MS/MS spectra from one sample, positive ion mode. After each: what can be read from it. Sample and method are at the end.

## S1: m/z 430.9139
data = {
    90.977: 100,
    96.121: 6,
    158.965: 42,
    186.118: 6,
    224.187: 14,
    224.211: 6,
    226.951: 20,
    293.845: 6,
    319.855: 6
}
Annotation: Probably not a sample metabolite as such: salt cluster ion, C6H6O12Na7+. Confidence 0.84. Observed at 7.0 min.

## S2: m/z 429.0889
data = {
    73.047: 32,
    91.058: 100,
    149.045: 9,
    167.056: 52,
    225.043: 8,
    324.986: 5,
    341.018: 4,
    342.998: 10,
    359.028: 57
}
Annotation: Reads as siloxane background ion. Confidence 0.95. Observed at 6.3 min.

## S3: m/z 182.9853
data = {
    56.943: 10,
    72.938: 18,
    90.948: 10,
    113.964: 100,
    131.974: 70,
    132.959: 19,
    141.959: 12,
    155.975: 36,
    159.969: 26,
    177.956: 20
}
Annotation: Reads as inorganic or metal-containing ion. Confidence 0.80. Observed at 8.3 min.

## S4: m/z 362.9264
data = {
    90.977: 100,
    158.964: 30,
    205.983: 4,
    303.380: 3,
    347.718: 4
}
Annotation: Reads as inorganic or metal-containing ion. Confidence 0.65. Observed at 8.2 min.

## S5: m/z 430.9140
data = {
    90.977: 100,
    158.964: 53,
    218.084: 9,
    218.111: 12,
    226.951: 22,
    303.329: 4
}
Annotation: Probably not a sample metabolite as such: salt cluster ion, C6H6O12Na7+. Confidence 0.84. Observed at 8.2 min.

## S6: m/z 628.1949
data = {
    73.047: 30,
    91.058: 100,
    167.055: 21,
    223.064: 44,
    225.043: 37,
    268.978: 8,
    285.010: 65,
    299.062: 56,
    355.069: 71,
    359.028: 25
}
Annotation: Reads as siloxane background ion. Confidence 0.95. Observed at 6.4 min.

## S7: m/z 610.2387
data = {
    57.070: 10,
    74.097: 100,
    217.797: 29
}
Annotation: Low-mass fragments fit 74.097 C4H12N+, 57.070 C4H9+. Observed at 6.2 min.

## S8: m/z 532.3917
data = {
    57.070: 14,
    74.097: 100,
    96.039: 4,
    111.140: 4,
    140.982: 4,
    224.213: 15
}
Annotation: Composition C32H55NO3P+; not identified further. Class: Benzene and substituted derivatives. A better scan would help confirm this. Confidence 0.90. Observed at 6.5 min.
Peak formulas, by exact mass: 57.070 = C4H9+

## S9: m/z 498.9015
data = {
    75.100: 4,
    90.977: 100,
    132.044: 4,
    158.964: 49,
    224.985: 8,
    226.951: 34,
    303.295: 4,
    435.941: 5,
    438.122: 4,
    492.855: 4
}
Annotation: Probably not a sample metabolite as such: salt cluster ion, C7H3O10F6Na6+. Confidence 0.96. Observed at 8.2 min.

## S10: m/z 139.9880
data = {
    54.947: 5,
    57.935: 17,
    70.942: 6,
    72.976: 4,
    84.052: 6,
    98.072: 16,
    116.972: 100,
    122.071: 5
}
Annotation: Reads as inorganic or metal-containing ion. Confidence 0.80. Observed at 6.3 min.

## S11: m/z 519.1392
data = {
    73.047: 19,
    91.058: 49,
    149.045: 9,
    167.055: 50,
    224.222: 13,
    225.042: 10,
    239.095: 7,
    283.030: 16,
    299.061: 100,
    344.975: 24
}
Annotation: Reads as siloxane background ion. Confidence 0.95. Observed at 6.2 min.

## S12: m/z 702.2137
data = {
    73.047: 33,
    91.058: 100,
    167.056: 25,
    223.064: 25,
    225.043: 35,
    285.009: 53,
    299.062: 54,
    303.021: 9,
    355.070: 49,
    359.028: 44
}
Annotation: Reads as siloxane background ion. Confidence 0.95. Observed at 6.6 min.

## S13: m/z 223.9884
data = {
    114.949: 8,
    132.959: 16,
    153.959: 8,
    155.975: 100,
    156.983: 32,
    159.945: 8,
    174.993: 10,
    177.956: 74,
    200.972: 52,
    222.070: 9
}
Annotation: Reads as inorganic or metal-containing ion. Confidence 0.80. Observed at 8.3 min.

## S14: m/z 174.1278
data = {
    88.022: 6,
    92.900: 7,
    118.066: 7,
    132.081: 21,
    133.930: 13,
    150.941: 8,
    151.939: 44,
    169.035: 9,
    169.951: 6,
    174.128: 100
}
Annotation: Composition C12H16N+; not identified further. Observed at 8.3 min.

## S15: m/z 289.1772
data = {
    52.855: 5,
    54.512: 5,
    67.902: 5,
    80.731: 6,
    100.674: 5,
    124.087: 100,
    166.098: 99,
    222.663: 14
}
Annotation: C14H21N6O+; most likely C14H20N6O as [M+H]+. No structure assigned. A better scan would help confirm this. Confidence 0.82. Observed at 8.1 min.
Peak formulas, by exact mass: 166.098 = C8H12N3O+ loss of C6H9N3; 124.087 = C6H10N3+ loss of C8H11N3O

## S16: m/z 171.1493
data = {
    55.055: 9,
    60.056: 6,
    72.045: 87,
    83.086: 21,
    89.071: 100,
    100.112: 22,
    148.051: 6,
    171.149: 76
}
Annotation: C9H19N2O+; most likely C9H18N2O as [M+H]+. No structure assigned. Confidence 0.89. Observed at 7.6 min.
Possible structures for C9H18N2O [M+H]+ (probability): 3-Cyclohexyl-1,1-dimethylurea, CN(C)C(=O)NC1CCCCC1: 28%; not listed: 72%
Peak formulas, by exact mass: 171.149 = C9H19N2O+ precursor; 100.112 = C6H14N+ loss of C3H5NO; 89.071 = C3H9N2O+ loss of C6H10; 83.086 = C6H11+ loss of C3H8N2O; 72.045 = C3H6NO+ loss of C6H13N; 55.055 = C4H7+ loss of C5H12N2O

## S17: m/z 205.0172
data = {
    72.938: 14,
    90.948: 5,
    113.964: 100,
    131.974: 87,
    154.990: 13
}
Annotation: Reads as inorganic or metal-containing ion. Confidence 0.80. Observed at 8.2 min.

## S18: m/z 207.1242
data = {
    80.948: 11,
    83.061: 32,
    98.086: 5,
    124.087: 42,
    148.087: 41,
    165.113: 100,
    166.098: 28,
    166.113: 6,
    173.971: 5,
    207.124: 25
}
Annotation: C10H15N4O+; most likely C10H14N4O as [M+H]+. No structure assigned. Confidence 0.80. Observed at 8.1 min.
Peak formulas, by exact mass: 207.124 = C10H15N4O+ precursor; 166.098 = C8H12N3O+ loss of C2H3N; 165.113 = C8H13N4+ loss of C2H2O; 148.087 = C8H10N3+ loss of C2H5NO; 124.087 = C6H10N3+ loss of C4H5NO; 83.061 = C4H7N2+ loss of C6H8N2O

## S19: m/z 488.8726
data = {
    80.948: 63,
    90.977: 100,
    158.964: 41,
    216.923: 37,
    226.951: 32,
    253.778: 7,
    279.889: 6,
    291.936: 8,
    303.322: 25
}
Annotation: Reads as inorganic or metal-containing ion. Confidence 0.80. Observed at 8.2 min.

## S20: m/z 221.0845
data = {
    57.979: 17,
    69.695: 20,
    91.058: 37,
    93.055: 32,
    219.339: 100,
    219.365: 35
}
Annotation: Reads as metal adduct ion. A better scan would help confirm this. Confidence 0.95. Observed at 8.3 min.

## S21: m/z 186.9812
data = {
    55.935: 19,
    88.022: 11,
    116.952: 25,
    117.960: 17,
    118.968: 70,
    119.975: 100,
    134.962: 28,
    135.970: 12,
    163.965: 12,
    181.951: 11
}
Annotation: Reads as inorganic or metal-containing ion. Confidence 0.80. Observed at 8.2 min.

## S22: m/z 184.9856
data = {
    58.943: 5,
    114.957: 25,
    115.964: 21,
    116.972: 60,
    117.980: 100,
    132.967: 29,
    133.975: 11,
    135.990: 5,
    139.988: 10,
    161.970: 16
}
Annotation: Reads as inorganic or metal-containing ion. Confidence 0.80. Observed at 8.3 min.

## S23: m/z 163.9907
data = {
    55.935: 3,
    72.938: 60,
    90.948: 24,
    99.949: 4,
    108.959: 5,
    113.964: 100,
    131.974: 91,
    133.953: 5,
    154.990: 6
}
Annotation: Reads as inorganic or metal-containing ion. Confidence 0.80. Observed at 8.2 min.

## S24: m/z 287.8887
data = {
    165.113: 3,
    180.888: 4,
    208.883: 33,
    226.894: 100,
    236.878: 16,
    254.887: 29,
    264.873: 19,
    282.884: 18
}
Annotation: Reads as inorganic or metal-containing ion. Confidence 0.80. Observed at 8.2 min.

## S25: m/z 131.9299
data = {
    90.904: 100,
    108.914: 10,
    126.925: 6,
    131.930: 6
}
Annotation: Reads as inorganic or metal-containing ion. Confidence 0.80. Observed at 8.2 min.

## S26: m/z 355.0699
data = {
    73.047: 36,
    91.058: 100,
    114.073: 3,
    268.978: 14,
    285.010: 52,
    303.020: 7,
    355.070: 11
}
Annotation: Reads as siloxane background ion. Confidence 0.95. Observed at 6.2 min.

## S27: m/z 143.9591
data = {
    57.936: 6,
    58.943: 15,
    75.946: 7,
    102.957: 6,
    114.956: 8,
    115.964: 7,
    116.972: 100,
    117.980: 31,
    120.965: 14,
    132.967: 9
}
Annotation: Reads as inorganic or metal-containing ion. Confidence 0.80. Observed at 8.2 min.

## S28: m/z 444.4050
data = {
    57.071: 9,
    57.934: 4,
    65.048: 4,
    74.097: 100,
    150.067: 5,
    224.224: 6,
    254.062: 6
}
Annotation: Composition C26H54NO4+; not identified further. A better scan would help confirm this. Confidence 0.92. Observed at 6.6 min.
Possible structures for C26H53NO4 [M+H]+ (probability): (1-hydroxy-3-octadecoxypropan-2-yl) N-butylcarbamate, CCCCCCCCCCCCCCCCCCOCC(CO)OC(=O)NCCCC: 18%; not listed: 82%
Peak formulas, by exact mass: 74.097 = C4H12N+; 57.071 = C4H9+

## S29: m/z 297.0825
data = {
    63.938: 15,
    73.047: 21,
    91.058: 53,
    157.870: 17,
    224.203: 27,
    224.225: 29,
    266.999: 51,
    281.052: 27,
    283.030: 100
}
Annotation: Probably not a sample metabolite as such: iron adduct ion, FeC10H25O4S+. Confidence 0.68. Observed at 6.3 min.

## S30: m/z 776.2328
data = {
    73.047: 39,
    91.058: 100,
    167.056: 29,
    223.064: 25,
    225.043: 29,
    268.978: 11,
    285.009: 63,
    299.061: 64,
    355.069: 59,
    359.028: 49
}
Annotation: Reads as siloxane background ion. Confidence 0.95. Observed at 6.9 min.

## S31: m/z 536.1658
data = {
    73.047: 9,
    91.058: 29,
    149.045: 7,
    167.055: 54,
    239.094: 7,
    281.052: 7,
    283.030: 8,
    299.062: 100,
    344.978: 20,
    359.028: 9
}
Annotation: Reads as siloxane background ion. Confidence 0.95. Observed at 7.5 min.

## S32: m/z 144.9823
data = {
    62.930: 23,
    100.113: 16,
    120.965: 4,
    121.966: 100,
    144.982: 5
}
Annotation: Reads as inorganic or metal-containing ion. Confidence 0.80. Observed at 8.2 min.

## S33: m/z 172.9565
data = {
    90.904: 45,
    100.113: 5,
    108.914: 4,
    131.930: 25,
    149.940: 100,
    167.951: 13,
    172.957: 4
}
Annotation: Reads as inorganic or metal-containing ion. Confidence 0.80. Observed at 8.2 min.

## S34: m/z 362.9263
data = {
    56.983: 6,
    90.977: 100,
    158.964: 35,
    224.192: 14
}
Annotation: Reads as inorganic or metal-containing ion. Confidence 0.65. Observed at 7.5 min.

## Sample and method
MS platform: Q Exactive HF
Method: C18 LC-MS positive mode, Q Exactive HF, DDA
Run type: blank
Dataset: Botrytis-Bacillus - Interaction
